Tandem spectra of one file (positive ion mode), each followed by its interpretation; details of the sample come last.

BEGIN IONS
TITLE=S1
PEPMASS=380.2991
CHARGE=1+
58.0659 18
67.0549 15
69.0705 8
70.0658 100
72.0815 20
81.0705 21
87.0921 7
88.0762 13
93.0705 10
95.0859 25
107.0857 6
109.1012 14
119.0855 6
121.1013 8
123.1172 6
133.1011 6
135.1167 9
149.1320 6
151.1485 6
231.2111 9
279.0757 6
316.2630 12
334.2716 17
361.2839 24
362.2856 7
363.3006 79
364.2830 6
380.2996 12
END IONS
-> By mass alone: 151.1485 C11H19+, 135.1167 C10H15+, 133.1011 C10H13+, 123.1172 C9H15+, 121.1013 C9H13+, 119.0855 C9H11+, 109.1012 C8H13+, 107.0857 C8H11+, 95.0859 C7H11+, 93.0705 C7H9+, 88.0762 C4H10NO+, 87.0921 C4H11N2+, 81.0705 C6H9+, 72.0815 C4H10N+, 70.0658 C4H8N+, 69.0705 C5H9+, 67.0549 C5H7+. Often a marker: 70.0658 (proline immonium); isomers are possible. RT 271 s.

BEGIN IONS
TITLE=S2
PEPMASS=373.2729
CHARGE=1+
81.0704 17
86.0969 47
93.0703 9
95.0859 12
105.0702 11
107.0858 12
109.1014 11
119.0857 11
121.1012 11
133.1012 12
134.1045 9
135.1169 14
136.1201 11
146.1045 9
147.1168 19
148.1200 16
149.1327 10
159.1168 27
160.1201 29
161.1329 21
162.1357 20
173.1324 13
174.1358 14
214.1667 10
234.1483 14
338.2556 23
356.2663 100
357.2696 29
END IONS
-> By mass alone: 173.1324 C13H17+, 161.1329 C12H17+, 159.1168 C12H15+, 149.1327 C11H17+, 147.1168 C11H15+, 135.1169 C10H15+, 133.1012 C10H13+, 121.1012 C9H13+, 119.0857 C9H11+, 109.1014 C8H13+, 107.0858 C8H11+, 105.0702 C8H9+, 95.0859 C7H11+, 93.0703 C7H9+, 86.0969 C5H12N+, 81.0704 C6H9+. Often a marker: 86.0969 (leucine or isoleucine immonium); isomers are possible. RT 272 s.

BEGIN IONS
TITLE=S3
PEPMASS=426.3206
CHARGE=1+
81.0704 11 C6H9+
93.0704 6 C7H9+
95.0861 11 C7H11+
105.0701 8 C8H9+
107.0857 8 C8H11+
109.1013 12 C8H13+
119.0859 7 C9H11+
121.1011 12 C9H13+
133.1011 10 C10H13+
135.1169 11 C10H15+
145.1013 9 C11H13+
147.1166 12 C11H15+
149.1325 10 C11H17+
157.1012 6 C12H13+
159.1166 23 C12H15+
161.1320 15 C12H17+
173.1326 11 C13H17+
175.1484 8 C13H19+
177.1272 6 C12H17O+
185.1326 7 C14H17+
199.1483 6 C15H19+
213.1638 10 C16H21+
319.2415 6
337.2527 33 C24H33O+ loss of H11NO4
355.2625 100 C24H35O2+ loss of H9NO3
356.2663 13
373.2736 37 C24H37O3+ loss of 2 H2O + NH3
374.2768 7
END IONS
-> [M+NH4]+ of C24H40O5, probably Muricholic acid, CC(CCC(=O)O)C1CCC2C3C(O)C(O)C4CC(O)CCC4(C)C3CCC12C. Confidence 0.73. RT 273 s.
Structure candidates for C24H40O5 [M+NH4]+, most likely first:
  Muricholic acid, CC(CCC(=O)O)C1CCC2C3C(O)C(O)C4CC(O)CCC4(C)C3CCC12C 73%
  CC(CCC(=O)O)C1CCC2C3C(O)CC4CC(O)CCC4(C)C3C(O)CC12C 5%
  none of these 22%

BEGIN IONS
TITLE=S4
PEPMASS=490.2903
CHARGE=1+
70.0658 5 C4H8N+
86.0969 100 C5H12N+
116.0708 31 C5H10NO2+
229.1547 12 C11H21N2O3+
234.1485 37 C14H20NO2+
262.1434 19 C15H20NO3+
END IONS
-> Ion formula probably C26H40N3O6+. Likely class: Carboxylic acids and derivatives. Confidence 0.86. RT 273 s.

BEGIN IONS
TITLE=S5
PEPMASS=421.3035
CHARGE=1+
67.0550 2 C5H7+
70.0229 2
73.0009 2
79.0552 2 C6H7+
81.0703 2 C6H9+
86.0971 1 C5H12N+
95.0859 4 C7H11+
121.1013 2 C9H13+
124.0395 13 C6H6NO2+
125.0432 2
133.1012 2 C10H13+
145.1017 3 C11H13+
159.1168 3 C12H15+
187.1476 2 C14H19+
199.1483 2 C15H19+
201.1638 2 C15H21+
315.1677 12
327.1925 2
355.2637 3
403.2993 2
421.3035 100 C22H42N2NaO4+ (precursor)
END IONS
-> Likely formula C22H42N2O4 ([M+Na]+, ion C22H42N2NaO4+). This ion alone may not settle the call. Confidence 0.85. RT 273 s.

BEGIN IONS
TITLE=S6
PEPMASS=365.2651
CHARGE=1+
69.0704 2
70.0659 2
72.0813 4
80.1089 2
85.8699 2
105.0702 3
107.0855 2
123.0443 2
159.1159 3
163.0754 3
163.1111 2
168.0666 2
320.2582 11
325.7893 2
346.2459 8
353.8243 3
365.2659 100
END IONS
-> By mass alone: 123.0443 C7H7O2+, 107.0855 C8H11+, 105.0702 C8H9+, 72.0813 C4H10N+, 69.0704 C5H9+. RT 273 s.

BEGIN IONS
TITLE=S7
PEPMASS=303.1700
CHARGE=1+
79.0546 4 C6H7+
95.0857 4 C7H11+
107.0858 4 C8H11+ loss of C9H12N2O3
124.0758 10 C7H10NO+ loss of C10H13NO2
148.0756 6 C9H10NO+ loss of C8H13NO2
159.1165 5 C12H15+ loss of C5H8N2O3
163.0384 5 C9H7O3+ loss of C8H16N2
166.0864 13 C9H12NO2+ loss of C8H11NO
180.1016 14 C10H14NO2+ loss of C7H9NO
243.1491 100 C15H19N2O+ loss of C2H4O2
244.1524 5
260.1407 4
285.1601 5 C17H21N2O2+ loss of H2O
303.1700 94 C17H23N2O3+ (precursor)
END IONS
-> [M+H]+ of C17H22N2O3; a weak lead is CCC1=C(C)C(=O)NC1=Cc1[nH]c(C)c(CCC(=O)O)c1C or something close to it. Confidence 0.51. RT 274 s.
Structure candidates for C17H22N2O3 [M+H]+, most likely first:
  CCC1=C(C)C(=O)NC1=Cc1[nH]c(C)c(CCC(=O)O)c1C 29%
  CCC1=C(CC)C(=Cc2[nH]cc(CCC(=O)O)c2C)NC1=O 5%
  CCC1=C(C)C(=O)NC1=Cc1cc(C)c(CCCC(=O)O)[nH]1 4%
  none of these 62%

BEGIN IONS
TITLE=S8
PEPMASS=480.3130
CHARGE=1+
75.0269 100 C3H7S+
92.0533 38 C3H10NS+
106.0506 4 C3H8NO3+
108.0478 14 C3H10NOS+
159.1164 5 C12H15+
317.2254 5
335.2361 13 C24H31O+ loss of C3H15NO3S
353.2463 6
416.3144 16
444.2994 11
462.3055 13 C27H44NO3S+ loss of H2O
480.3131 12 C27H46NO4S+ (precursor)
END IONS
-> [M+H]+ of C27H45NO4S; a weak lead is CSCCNC(=O)CCC(C)C1CCC2C3C(=O)CC4CC(O)CCC4(C)C3CC(O)C12C or something close to it. Likely class: Steroids and steroid derivatives. Confidence 0.52. RT 275 s.
Structure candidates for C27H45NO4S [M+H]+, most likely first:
  CSCCNC(=O)CCC(C)C1CCC2C3C(=O)CC4CC(O)CCC4(C)C3CC(O)C12C 32%
  none of these 68%

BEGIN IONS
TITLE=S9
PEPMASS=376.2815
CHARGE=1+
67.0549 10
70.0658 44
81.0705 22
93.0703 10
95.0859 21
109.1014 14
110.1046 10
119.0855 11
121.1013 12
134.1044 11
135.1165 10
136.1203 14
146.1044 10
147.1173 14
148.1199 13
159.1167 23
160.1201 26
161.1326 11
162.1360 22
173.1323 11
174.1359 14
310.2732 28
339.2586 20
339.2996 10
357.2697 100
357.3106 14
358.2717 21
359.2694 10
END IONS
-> Ion formula probably C23H38NO3+. RT 275 s.

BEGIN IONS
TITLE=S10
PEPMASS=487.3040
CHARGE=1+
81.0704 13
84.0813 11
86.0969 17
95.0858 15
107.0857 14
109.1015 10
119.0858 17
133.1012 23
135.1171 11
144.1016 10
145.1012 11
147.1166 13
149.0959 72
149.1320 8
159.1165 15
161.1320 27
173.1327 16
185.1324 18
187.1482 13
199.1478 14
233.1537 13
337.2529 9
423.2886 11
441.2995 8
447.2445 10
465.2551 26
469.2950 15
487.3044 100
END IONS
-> Mass differences fit H2O to 469.2950, CH2O2 to 441.2995, CH2O2 + H2O to 423.2886. By mass alone: 173.1327 C13H17+, 159.1165 C12H15+, 147.1166 C11H15+, 145.1012 C11H13+, 135.1171 C10H15+, 133.1012 C10H13+, 119.0858 C9H11+, 109.1015 C8H13+, 107.0857 C8H11+, 95.0858 C7H11+, 86.0969 C5H12N+, 84.0813 C5H10N+, 81.0704 C6H9+. Often a marker: 86.0969 (leucine or isoleucine immonium); isomers are possible. RT 275 s.

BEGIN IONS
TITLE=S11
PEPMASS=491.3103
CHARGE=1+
69.0705 7 C5H9+
82.0656 8 C5H8N+
84.0813 100 C5H10N+
86.0969 5 C5H12N+
100.1124 12 C6H14N+
126.0914 6 C7H12NO+
128.0707 23 C6H10NO2+
128.1071 16 C7H14NO+
130.0863 45 C6H12NO2+
166.1589 20 C11H20N+
183.1855 20 C11H23N2+
192.1379 7 C12H18NO+
201.1267 6
210.1493 6 C12H20NO2+
255.1700 36 C13H23N2O3+
259.1320 7
304.1544 5 C17H22NO4+ loss of C10H21NO2
327.1949 16 C21H27O3+ loss of C6H16N2O3
342.2047 6
360.2148 5
389.2048 5
404.2304 10 C22H32N2O5+•
405.2374 11
410.2680 8 C26H36NO3+ loss of CH7NO3
455.2892 11
473.3005 82 C27H41N2O5+ loss of H2O
474.3026 12
491.3117 17 C27H43N2O6+ (precursor)
END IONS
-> Ion formula probably C27H43N2O6+. Confidence 0.77. RT 277 s.

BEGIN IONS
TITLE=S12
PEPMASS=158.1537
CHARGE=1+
55.9351 2
57.0707 9 C4H9+ loss of C5H11NO
102.0917 40 C5H12NO+ loss of C4H8
125.0028 3
131.0853 3
158.1539 100 C9H20NO+ (precursor)
END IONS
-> Likely formula C9H19NO ([M+H]+, ion C9H20NO+). A better scan would help confirm this. Confidence 0.79. RT 278 s.

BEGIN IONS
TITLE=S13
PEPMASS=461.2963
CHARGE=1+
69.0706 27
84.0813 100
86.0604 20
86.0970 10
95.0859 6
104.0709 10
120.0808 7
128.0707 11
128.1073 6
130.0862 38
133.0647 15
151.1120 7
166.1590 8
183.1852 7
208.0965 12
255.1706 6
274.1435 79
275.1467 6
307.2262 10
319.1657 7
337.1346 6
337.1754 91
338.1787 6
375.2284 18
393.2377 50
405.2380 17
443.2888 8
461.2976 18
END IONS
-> By mass alone: 166.1590 C11H20N+, 151.1120 C10H15O+, 130.0862 C6H12NO2+, 128.1073 C7H14NO+, 128.0707 C6H10NO2+, 120.0808 C8H10N+, 104.0709 C4H10NO2+, 95.0859 C7H11+, 86.0970 C5H12N+, 86.0604 C4H8NO+, 84.0813 C5H10N+, 69.0706 C5H9+. Often a marker: 84.0813 (lysine or pipecolate immonium); isomers are possible. Tentative formulas, best first: C21H41N4O7+ (73% of fragment height). RT 281 s.

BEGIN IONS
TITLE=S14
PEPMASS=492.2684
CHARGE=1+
58.0659 18 C3H8N+
86.0969 21 C5H12N+
91.0545 7 C7H7+
112.1122 4 C7H14N+
132.1019 8 C6H14NO2+
158.1174 13 C8H16NO2+
169.1335 10 C9H17N2O+
174.0912 21 C11H12NO+
215.1384 5 C10H19N2O3+
243.1489 16 C15H19N2O+
259.1802 8 C16H23N2O+
287.1750 19 C17H23N2O2+
289.1545 15 C16H21N2O3+
315.1700 4 C18H23N2O3+ loss of C7H15NO4
317.1499 4 C17H21N2O4+ loss of C8H17NO3
333.1805 100 C18H25N2O4+ loss of C7H13NO3
334.1844 10
465.2509 6
492.2684 4 C25H38N3O7+ (precursor)
END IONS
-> Ion formula probably C25H38N3O7+. Confidence 0.52. RT 281 s.

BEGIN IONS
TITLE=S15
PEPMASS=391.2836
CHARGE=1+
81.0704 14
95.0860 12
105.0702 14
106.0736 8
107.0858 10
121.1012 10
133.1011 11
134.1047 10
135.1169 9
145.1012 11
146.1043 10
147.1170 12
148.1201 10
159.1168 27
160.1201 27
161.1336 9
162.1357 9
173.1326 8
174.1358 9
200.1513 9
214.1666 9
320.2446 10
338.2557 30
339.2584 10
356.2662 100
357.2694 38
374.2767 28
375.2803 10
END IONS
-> Ion formula probably C24H39O4+. Much of the strong signal is not assigned to this ion. RT 283 s.

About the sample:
Source: Rattus norvegicus
Mass spectrometer: Q Exactive
Preparation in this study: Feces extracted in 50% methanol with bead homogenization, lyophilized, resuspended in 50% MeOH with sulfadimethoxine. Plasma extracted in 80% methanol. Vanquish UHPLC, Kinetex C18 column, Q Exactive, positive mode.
Sample metadata: extract: methanol-water methanol-water (1:1); latitude and longitude as deposited: 42.06 N, 87.67 W; time: time point 1; material: feces; treatment: control diet; strain: Sprague Dawley; method: C18 reverse phase, positive mode, Q Exactive
Study: ONR Primary - Stool and Plasma
